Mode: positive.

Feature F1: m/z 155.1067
m/z = 67.0546, y = 29, id = C5H7+ (C4H8O2 lost) / m/z = 69.0337, y = 22, id = C4H5O+ (C5H10O lost) / m/z = 72.9373, y = 45 / m/z = 85.0285, y = 29, id = C4H5O2+ (C5H10 lost) / m/z = 90.9477, y = 26 / m/z = 95.0854, y = 46, id = C7H11+ (C2H4O2 lost) / m/z = 97.0649, y = 46, id = C6H9O+ (C3H6O lost) / m/z = 98.9842, y = 24 / m/z = 99.0440, y = 28, id = C5H7O2+ (C4H8 lost) / m/z = 109.1012, y = 99, id = C8H13+ (CH2O2 lost) / m/z = 113.9637, y = 100 / m/z = 131.9744, y = 38 / m/z = 137.0960, y = 29, id = C9H13O+ (H2O lost) / m/z = 155.1069, y = 76, id = C9H15O2+ precursor
Result: Likely formula C9H14O2 ([M+H]+, ion C9H15O2+). RT = 2.1 min.
Chance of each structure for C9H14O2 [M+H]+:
- 0.12 4-Oxo-2-nonenal, CCCCCC(=O)C=CC=O
- 0.10 5-pentyl-3H-furan-2-one, CCCCCC1=CCC(=O)O1
- 0.03 2-propan-2-ylcyclohexane-1,4-dione, CC(C)C1CC(=O)CCC1=O
- 0.75 something else

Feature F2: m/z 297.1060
m/z = 67.0549, y = 5, id = C5H7+ / m/z = 81.0699, y = 7, id = C6H9+ / m/z = 91.0546, y = 6, id = C7H7+ / m/z = 95.0159, y = 10 / m/z = 95.0491, y = 7, id = C6H7O+ / m/z = 95.0856, y = 9, id = C7H11+ / m/z = 105.0697, y = 23, id = C8H9+ / m/z = 133.0649, y = 16, id = C9H9O+ / m/z = 163.0322, y = 15, id = C8H7N2S+ / m/z = 164.0405, y = 19, id = C8H8N2S+• / m/z = 165.0487, y = 20, id = C8H9N2S+ / m/z = 279.0477, y = 14 / m/z = 279.2319, y = 13 / m/z = 297.1055, y = 100, id = C17H17N2OS+ precursor
Result: Likely formula C17H16N2OS ([M+H]+, ion C17H17N2OS+). A better scan would help confirm this. RT = 2.1 min.
Chance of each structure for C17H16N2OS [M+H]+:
- 0.08 Cc1nc2ccc(NC3CCc4c(O)cccc43)cc2s1
- 0.03 Cc1cccc2[nH]c(=S)n(C3CCOc4ccccc43)c12
- 0.89 something else

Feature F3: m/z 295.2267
m/z = 58.0656, y = 100 / m/z = 79.0544, y = 9, id = C6H7+ / m/z = 81.0703, y = 11, id = C6H9+ / m/z = 95.0490, y = 15, id = C6H7O+ / m/z = 95.0855, y = 17, id = C7H11+ / m/z = 99.0441, y = 23, id = C5H7O2+ / m/z = 109.0653, y = 10, id = C7H9O+ / m/z = 109.1013, y = 9, id = C8H13+ / m/z = 121.1014, y = 13, id = C9H13+ / m/z = 123.0806, y = 9, id = C8H11O+ / m/z = 133.1014, y = 10, id = C10H13+ / m/z = 237.0905, y = 9 / m/z = 277.2160, y = 20, id = C18H29O2+ (H2O lost) / m/z = 295.2269, y = 14, id = C18H31O3+ precursor
Result: Likely formula C18H30O3 ([M+H]+, ion C18H31O3+). RT = 2.2 min

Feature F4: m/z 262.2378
m/z = 56.0499, y = 4, id = C3H6N+ / m/z = 57.0704, y = 4, id = C4H9+ / m/z = 58.0656, y = 5, id = C3H8N+ / m/z = 74.0603, y = 4, id = C3H8NO+ / m/z = 86.0603, y = 3, id = C4H8NO+ / m/z = 88.0758, y = 4, id = C4H10NO+ / m/z = 118.0866, y = 3, id = C5H12NO2+ / m/z = 122.0814, y = 9, id = C4H12NO3+ / m/z = 164.0392, y = 2 / m/z = 165.0485, y = 3 / m/z = 171.0145, y = 2 / m/z = 214.2167, y = 35, id = C13H28NO+ (CH4O2 lost) / m/z = 215.2205, y = 2 / m/z = 262.2377, y = 100, id = C14H32NO3+ precursor
Result: Tentatively N,N-bis(2-hydroxyethyl)decan-1-amine oxide, CCCCCCCCCC[N+]([O-])(CCO)CCO or a related isomer (C14H31NO3, [M+H]+). RT = 2.2 min.
Chance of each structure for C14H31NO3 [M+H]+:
- 0.64 N,N-bis(2-hydroxyethyl)decan-1-amine oxide, CCCCCCCCCC[N+]([O-])(CCO)CCO
- 0.36 something else

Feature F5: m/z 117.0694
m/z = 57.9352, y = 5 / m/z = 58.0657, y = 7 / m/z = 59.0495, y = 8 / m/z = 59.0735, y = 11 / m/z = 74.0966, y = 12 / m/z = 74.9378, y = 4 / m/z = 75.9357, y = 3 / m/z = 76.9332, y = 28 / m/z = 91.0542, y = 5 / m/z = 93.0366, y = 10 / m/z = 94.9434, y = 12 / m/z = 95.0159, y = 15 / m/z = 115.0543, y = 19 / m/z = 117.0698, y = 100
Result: Composition C9H9+; not identified further. A better scan would help confirm this. RT = 2.2 min

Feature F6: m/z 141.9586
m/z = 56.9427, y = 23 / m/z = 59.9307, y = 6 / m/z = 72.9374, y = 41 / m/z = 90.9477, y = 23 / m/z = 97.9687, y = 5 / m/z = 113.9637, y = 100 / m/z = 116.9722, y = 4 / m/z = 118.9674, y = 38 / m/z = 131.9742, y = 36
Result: Reads as inorganic or metal-containing ion. RT = 2.2 min

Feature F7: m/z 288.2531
m/z = 55.0547, y = 14, id = C4H7+ / m/z = 83.0856, y = 35, id = C6H11+ / m/z = 87.0441, y = 86, id = C4H7O2+ / m/z = 90.9766, y = 10 / m/z = 100.1121, y = 49, id = C6H14N+ / m/z = 153.0038, y = 10 / m/z = 155.0193, y = 13 / m/z = 171.0137, y = 44 / m/z = 175.0151, y = 17 / m/z = 219.1736, y = 10 / m/z = 226.2167, y = 38, id = C14H28NO+ (C2H6O2 lost) / m/z = 228.2320, y = 44, id = C14H30NO+ (C2H4O2 lost) / m/z = 239.1128, y = 11 / m/z = 288.2530, y = 100, id = C16H34NO3+ precursor
Result: Tentative composition C16H34NO3+. A better scan would help confirm this. RT = 2.2 min

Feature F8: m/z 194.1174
m/z = 58.0656, y = 15, id = C3H8N+ / m/z = 83.0492, y = 11, id = C5H7O+ / m/z = 93.0698, y = 5, id = C7H9+ / m/z = 95.0855, y = 4, id = C7H11+ (C4H5NO2 lost) / m/z = 107.0855, y = 4, id = C8H11+ (C3H5NO2 lost) / m/z = 109.1013, y = 14, id = C8H13+ (C3H3NO2 lost) / m/z = 119.0856, y = 5, id = C9H11+ (C2H5NO2 lost) / m/z = 121.1009, y = 6, id = C9H13+ (C2H3NO2 lost) / m/z = 133.1008, y = 4, id = C10H13+ (CH3NO2 lost) / m/z = 135.0439, y = 47, id = C8H7O2+ (C3H9N lost) / m/z = 135.1166, y = 5, id = C10H15+ (CHNO2 lost) / m/z = 137.0961, y = 9, id = C9H13O+ (C2H3NO lost) / m/z = 175.1478, y = 6 / m/z = 194.1173, y = 100, id = C11H16NO2+ precursor
Result: Likely formula C11H16NO2 ([M]+, ion C11H16NO2+). RT = 2.3 min.
Chance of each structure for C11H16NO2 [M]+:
- 0.45 (4-carboxyphenyl)methyl-trimethylazanium, C[N+](C)(C)Cc1ccc(C(=O)O)cc1
- 0.55 something else

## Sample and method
Acquired on: Q Exactive
Method: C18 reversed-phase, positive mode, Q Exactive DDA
Run type: blank
Study: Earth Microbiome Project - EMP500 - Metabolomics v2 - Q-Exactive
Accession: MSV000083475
